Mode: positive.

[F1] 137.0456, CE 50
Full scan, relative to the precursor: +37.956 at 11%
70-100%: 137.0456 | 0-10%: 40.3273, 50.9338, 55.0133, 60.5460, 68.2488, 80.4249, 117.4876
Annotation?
Composition C5H5N4O+; not identified further. This scan alone may not settle the call. It comes off at 322 s.

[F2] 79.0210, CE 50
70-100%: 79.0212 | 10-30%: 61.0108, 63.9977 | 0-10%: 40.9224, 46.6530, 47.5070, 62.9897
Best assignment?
Dimethyl sulfoxide, C[S+](C)[O-]; C2H6OS, [M+H]+. No standard was run. It comes off at 324 s.
Structure candidates for C2H6OS [M+H]+, most likely first: Dimethyl sulfoxide, C[S+](C)[O-] 0.90; something else 0.10
Peaks: m/z 61.0108 C2H5S+ (loss of H2O); m/z 62.9897 CH3OS+ (loss of CH4); m/z 79.0212 C2H7OS+ precursor

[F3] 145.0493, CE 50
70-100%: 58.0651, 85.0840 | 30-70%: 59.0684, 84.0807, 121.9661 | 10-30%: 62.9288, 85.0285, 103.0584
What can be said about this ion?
Fragments with one fitting formula: 85.0285 C4H5O2+. The spectrum may be mixed. It comes off at 324 s.

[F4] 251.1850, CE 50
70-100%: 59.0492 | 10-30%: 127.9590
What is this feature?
Tentative composition C12H27O5+. This scan alone may not settle the call. It comes off at 326 s.
Structure candidates for C12H26O5 [M+H]+, most likely first: Tetrapropylene glycol, CC(O)COC(C)COC(C)COC(C)CO 0.30; something else 0.70
Peaks: m/z 59.0492 C3H7O+ (loss of C9H20O4)

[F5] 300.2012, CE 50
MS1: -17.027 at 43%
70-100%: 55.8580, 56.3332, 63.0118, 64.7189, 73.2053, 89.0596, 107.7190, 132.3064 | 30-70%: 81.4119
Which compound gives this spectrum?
Tentative composition C12H30NO7+. This ion alone may not settle the call. Much of the strong signal is not assigned to this ion. It comes off at 324 s.

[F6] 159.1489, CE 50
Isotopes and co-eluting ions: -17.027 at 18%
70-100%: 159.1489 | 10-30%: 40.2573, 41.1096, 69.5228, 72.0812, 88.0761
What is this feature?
C8H19N2O+; most likely C8H18N2O as [M+H]+. No structure assigned. It comes off at 322 s.

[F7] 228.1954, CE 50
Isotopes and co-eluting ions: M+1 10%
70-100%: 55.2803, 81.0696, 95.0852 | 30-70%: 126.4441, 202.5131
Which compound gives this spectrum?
Composition C13H26NO2+; not identified further. It comes off at 325 s.

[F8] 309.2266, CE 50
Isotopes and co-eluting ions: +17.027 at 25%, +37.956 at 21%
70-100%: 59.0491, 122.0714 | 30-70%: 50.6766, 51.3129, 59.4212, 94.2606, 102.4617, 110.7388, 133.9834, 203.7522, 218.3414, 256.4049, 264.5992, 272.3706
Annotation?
Tentative composition C15H33O6+. Much of the strong signal is not assigned to this ion. It comes off at 323 s.

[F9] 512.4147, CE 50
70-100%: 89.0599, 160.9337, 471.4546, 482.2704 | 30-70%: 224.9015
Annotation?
Tentative composition C26H58NO8+. This scan alone may not settle the call. Much of the strong signal is not assigned to this ion. It comes off at 324 s.

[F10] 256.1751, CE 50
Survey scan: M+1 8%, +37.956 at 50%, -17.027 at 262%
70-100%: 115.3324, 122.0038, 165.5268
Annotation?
Tentative composition C10H26NO6+. This ion alone may not settle the call. Much of the strong signal is not assigned to this ion. It comes off at 323 s.

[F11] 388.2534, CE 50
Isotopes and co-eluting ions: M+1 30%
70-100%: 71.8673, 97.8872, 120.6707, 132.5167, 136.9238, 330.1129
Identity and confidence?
Tentative composition C16H38NO9+. This scan alone may not settle the call. Much of the strong signal is not assigned to this ion. It comes off at 324 s.

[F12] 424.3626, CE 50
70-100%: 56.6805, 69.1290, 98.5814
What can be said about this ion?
Tentative composition C22H50NO6+. This scan alone may not settle the call. Much of the strong signal is not assigned to this ion. It comes off at 323 s.

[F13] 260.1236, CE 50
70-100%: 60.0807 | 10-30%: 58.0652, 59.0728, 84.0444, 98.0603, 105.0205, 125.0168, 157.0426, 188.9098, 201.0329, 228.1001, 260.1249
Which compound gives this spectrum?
Formula candidates: C10H18N3O5+, score 0.47. Fragments with one fitting formula: 98.0603 C5H8NO+, 84.0444 C4H6NO+, 60.0807 C3H10N+, 58.0652 C3H8N+. The spectrum may be mixed. It comes off at 323 s.

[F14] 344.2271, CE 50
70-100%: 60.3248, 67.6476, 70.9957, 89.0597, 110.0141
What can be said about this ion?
Tentative composition C14H34NO8+. Much of the strong signal is not assigned to this ion. It comes off at 323 s.

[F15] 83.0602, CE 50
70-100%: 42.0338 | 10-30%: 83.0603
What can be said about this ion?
Composition C4H7N2+; not identified further. This scan alone may not settle the call. It comes off at 325 s.
Peaks: m/z 42.0338 C2H4N+ (loss of C2H3N); m/z 83.0603 C4H7N2+ precursor

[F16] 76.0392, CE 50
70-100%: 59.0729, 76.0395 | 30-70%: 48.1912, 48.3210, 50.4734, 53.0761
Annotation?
Composition C2H6NO2+; not identified further. This scan alone may not settle the call. Much of the strong signal is not assigned to this ion. It comes off at 325 s.

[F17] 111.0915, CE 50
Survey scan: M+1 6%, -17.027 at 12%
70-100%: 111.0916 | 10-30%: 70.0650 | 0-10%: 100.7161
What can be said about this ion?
Composition C6H11N2+; not identified further. This scan alone may not settle the call. It comes off at 324 s.
Peaks: m/z 70.0650 C4H8N+ (loss of C2H3N); m/z 111.0916 C6H11N2+ precursor

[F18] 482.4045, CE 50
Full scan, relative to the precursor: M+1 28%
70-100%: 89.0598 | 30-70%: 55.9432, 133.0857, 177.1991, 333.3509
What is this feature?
C25H56NO7+; most likely C25H52O7 as [M+NH4]+. No structure assigned. This scan alone may not settle the call. It comes off at 325 s.
Structure candidates for C25H52O7 [M+NH4]+, most likely first: CCCCCCCCCCCCCOCCOCCOCCOCCOCCOCCO 0.23; CC(C)CCCCCCCCCCOCCOCCOCCOCCOCCOCCO 0.04; something else 0.73
Peaks: m/z 333.3509 C24H45+ (loss of CH11NO7)

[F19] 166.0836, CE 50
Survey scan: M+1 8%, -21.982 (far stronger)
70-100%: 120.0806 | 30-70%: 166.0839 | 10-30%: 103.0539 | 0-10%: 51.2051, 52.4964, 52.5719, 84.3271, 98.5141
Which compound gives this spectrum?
Composition C7H13NNaO2+; not identified further. This ion alone may not settle the call. It comes off at 325 s.

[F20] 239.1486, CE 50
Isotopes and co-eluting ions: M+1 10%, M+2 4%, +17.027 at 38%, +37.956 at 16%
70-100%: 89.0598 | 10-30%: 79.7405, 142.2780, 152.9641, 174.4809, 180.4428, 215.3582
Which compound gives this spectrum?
[M+H]+ of C10H22O6; best candidate, uncertain: pentaethylene glycol, OCCOCCOCCOCCOCCO. This scan alone may not settle the call. It comes off at 323 s.
Structure candidates for C10H22O6 [M+H]+, most likely first: pentaethylene glycol, OCCOCCOCCOCCOCCO 0.55; something else 0.45
Peaks: m/z 89.0598 C4H9O2+ (loss of C6H14O4)

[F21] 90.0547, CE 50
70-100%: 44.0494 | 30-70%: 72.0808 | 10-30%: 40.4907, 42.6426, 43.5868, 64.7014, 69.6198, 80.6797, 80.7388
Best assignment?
[M+H]+ of C3H7NO2; best candidate, uncertain: Alanine, CC(N)C(=O)O. It comes off at 324 s.

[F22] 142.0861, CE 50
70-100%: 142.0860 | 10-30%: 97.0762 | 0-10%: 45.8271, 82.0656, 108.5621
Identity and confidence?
Tentative composition C7H12NO2+. The spectrum may be mixed. It comes off at 322 s.

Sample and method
Species: Homo sapiens (uninfected)
Acquired on: Thermo Orbitrap Exploris 240
Time: 8 h
Dose: 41 µM
Health: uninfected
Material: red blood cells
Sample: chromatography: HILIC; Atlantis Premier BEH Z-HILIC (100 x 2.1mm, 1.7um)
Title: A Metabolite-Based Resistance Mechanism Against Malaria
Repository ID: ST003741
